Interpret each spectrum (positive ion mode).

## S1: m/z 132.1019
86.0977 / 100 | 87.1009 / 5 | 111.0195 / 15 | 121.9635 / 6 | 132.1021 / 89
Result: Losses from the precursor: CH2O2 to 86.0977. Ion formula C6H14NO2+; adduct and structure open. A better scan would help confirm this. Observed at 11.8 min.

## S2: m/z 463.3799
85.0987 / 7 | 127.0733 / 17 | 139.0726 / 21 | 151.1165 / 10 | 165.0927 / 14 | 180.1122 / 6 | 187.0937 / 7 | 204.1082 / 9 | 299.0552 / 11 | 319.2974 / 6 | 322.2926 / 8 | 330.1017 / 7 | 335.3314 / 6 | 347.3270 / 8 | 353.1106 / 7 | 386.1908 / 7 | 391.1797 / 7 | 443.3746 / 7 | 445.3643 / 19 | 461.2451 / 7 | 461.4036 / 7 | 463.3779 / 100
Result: Ion formula probably C29H51O4+. A better scan would help confirm this. Observed at 11.9 min.

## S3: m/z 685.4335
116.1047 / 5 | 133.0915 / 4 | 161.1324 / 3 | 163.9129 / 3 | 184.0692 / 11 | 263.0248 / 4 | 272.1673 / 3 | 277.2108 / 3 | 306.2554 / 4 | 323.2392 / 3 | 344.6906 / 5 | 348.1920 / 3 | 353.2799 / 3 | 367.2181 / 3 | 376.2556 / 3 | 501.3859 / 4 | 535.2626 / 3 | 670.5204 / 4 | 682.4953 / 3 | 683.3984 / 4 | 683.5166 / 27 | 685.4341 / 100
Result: Ion formula C42H63NaO4P+; adduct and structure open. This ion alone may not settle the call. Observed at 11.9 min.

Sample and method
Organism or sample type: Mus musculus
Instrument: maXis
Preparation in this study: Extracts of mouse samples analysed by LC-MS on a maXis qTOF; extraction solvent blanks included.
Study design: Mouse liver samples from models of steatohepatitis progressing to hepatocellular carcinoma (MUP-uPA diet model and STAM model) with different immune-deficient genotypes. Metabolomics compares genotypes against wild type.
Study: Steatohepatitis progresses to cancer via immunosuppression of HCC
Tags: HCC, NAFLD, NASH
